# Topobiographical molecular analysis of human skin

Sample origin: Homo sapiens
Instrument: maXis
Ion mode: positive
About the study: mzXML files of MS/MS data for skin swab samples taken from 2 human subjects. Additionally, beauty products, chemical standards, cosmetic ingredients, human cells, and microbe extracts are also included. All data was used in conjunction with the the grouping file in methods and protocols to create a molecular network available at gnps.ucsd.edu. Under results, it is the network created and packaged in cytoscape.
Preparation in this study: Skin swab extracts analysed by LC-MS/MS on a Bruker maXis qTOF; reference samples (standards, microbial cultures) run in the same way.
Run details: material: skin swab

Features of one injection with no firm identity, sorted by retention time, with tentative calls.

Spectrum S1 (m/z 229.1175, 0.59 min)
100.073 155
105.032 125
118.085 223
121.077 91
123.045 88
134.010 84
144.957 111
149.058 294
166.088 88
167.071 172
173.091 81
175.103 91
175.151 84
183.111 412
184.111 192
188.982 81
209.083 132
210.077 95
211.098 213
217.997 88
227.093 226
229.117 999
Tentative composition C10H17N2O4+. This ion alone may not settle the call.

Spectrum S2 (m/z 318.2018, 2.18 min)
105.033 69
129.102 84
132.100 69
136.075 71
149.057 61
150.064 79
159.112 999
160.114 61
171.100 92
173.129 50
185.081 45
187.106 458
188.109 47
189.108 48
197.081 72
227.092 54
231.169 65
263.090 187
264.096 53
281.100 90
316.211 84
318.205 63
Likely formula C14H27N3O5 ([M+H]+, ion C14H28N3O5+). Estimated probability 0.71.
Fragment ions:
- 231.169 C11H23N2O3+ loss of C3H5NO2
- 187.106 C8H15N2O3+
- 185.081 C9H13O4+
- 173.129 C8H17N2O2+
- 171.100 C9H15O3+
- 159.112 C7H15N2O2+
- 150.064 C7H8N3O+
- 136.075 C8H10NO+
- 132.100 C6H14NO2+
- 129.102 C6H13N2O+
- 105.033 C7H5O+
Structure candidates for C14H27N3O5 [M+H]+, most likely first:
- Ser-Val-Ile, CCC(C)C(NC(=O)C(NC(=O)C(N)CO)C(C)C)C(=O)O: 17%
- Ser-Val-Leu, CC(C)CC(NC(=O)C(NC(=O)C(N)CO)C(C)C)C(=O)O: 13%
- other: 70%

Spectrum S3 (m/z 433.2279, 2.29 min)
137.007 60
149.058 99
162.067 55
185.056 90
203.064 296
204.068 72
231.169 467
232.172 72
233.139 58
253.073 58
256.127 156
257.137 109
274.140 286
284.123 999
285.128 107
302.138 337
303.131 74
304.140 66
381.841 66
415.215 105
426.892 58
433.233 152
Tentative composition C18H33N4O8+. Estimated probability 0.58.
Fragment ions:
- 415.215 C18H31N4O7+ loss of H2O
- 302.138 C17H20NO4+
- 284.123 C12H18N3O5+
- 257.137 C13H21O5+
- 256.127 C11H18N3O4+
- 231.169 C11H23N2O3+
- 203.064 C7H11N2O5+
- 185.056 C7H9N2O4+
Structure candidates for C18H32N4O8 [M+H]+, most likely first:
- CC(C)CC(NC(=O)C(NC(=O)C(CC(=O)O)NC(=O)C(N)CO)C(C)C)C(=O)O (in silico): 5%
- CC(C)CC(NC(=O)C(NC(=O)C(CO)NC(=O)C(N)CC(=O)O)C(C)C)C(=O)O (in silico): 4%
- CCC(C)C(NC(=O)C(NC(=O)C(CC(=O)O)NC(=O)C(N)CO)C(C)C)C(=O)O (in silico): 3%
- other: 88%

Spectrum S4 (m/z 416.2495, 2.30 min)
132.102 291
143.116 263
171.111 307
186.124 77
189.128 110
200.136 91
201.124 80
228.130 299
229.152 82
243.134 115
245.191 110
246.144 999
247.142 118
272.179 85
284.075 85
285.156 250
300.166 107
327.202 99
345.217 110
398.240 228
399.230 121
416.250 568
Tentative composition C18H34N5O6+. Estimated probability 0.60.
Fragment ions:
- 416.250 C18H34N5O6+ precursor
- 398.240 C18H32N5O5+ loss of H2O
- 327.202 C15H27N4O4+ loss of C3H7NO2
- 246.144 C10H20N3O4+
- 229.152 C11H21N2O3+
- 201.124 C9H17N2O3+
- 189.128 C13H17O+
- 186.124 C8H16N3O2+
- 171.111 C8H15N2O2+
- 143.116 C7H15N2O+
- 132.102 C6H14NO2+
Structure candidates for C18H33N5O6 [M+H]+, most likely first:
- CC(C)CC(NC(=O)CNC(=O)CNC(=O)C(CC(C)C)NC(=O)CN)C(=O)O: 22%
- other: 78%

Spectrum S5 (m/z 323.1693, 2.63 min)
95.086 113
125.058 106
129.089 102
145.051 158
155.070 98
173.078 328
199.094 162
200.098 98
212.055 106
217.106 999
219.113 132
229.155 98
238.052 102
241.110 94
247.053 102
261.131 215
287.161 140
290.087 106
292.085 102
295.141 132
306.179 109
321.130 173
Likely formula C14H26O8 ([M+H]+, ion C14H27O8+). Estimated probability 0.75.
Fragment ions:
- 261.131 C12H21O6+ loss of C2H6O2
- 217.106 C10H17O5+
- 173.078 C8H13O4+
- 155.070 C8H11O3+
- 129.089 C7H13O2+
- 125.058 C7H9O2+
- 95.086 C7H11+
Structure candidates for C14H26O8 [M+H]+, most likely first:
- bis[2-(2-hydroxyethoxy)ethyl] hexanedioate, O=C(CCCCC(=O)OCCOCCO)OCCOCCO: 38%
- O=C(O)CCCCC(=O)OCCOCCOCCOCCO: 8%
- bis[2-(methoxymethoxy)ethyl] hexanedioate, COCOCCOC(=O)CCCCC(=O)OCCOCOC: 7%
- other: 47%

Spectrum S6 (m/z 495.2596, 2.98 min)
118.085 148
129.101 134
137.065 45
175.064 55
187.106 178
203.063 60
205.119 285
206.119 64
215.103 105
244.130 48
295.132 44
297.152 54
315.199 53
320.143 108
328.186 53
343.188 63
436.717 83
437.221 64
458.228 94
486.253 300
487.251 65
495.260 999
Tentative composition C25H36N4NaO5+. This ion alone may not settle the call. Estimated probability 0.65.
Fragment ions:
- 495.260 C25H36N4NaO5+ precursor
- 129.101 C6H13N2O+
- 118.085 C5H12NO2+

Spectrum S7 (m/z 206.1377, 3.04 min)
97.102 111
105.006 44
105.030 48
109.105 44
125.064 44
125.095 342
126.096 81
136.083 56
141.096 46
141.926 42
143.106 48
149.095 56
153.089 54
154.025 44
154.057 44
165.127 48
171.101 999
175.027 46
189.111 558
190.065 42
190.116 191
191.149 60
Likely Azelaic acid, O=C(O)CCCCCCCC(=O)O (C9H16O4, [M+NH4]+). Class: Fatty Acyls. Estimated probability 0.80.
Fragment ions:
- 189.111 C9H17O4+ loss of NH3
- 171.101 C9H15O3+ loss of H2O + NH3
- 153.089 C9H13O2+ loss of 2 H2O + NH3
- 143.106 C8H15O2+ (*CCCCCCCC(=O)O)
- 125.095 C8H13O+ loss of CH7NO3
- 97.102 C7H13+
Structure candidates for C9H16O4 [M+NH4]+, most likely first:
- Azelaic acid, O=C(O)CCCCCCCC(=O)O: 80%
- other: 20%

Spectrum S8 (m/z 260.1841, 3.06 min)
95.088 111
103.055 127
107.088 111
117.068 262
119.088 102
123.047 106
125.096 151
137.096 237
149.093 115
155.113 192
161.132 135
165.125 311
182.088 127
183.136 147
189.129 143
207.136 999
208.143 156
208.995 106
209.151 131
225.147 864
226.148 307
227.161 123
Tentative composition C13H26NO4+. Estimated probability 0.86.
Fragment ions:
- 225.147 C13H21O3+ loss of H2O + NH3
- 207.136 C13H19O2+ loss of 2 H2O + NH3
- 183.136 C11H19O2+ loss of C2H7NO2
- 165.125 C11H17O+ loss of C2H9NO3
- 161.132 C12H17+ loss of CH9NO4
- 137.096 C9H13O+
- 125.096 C8H13O+
- 117.068 C9H9+
- 103.055 C8H7+
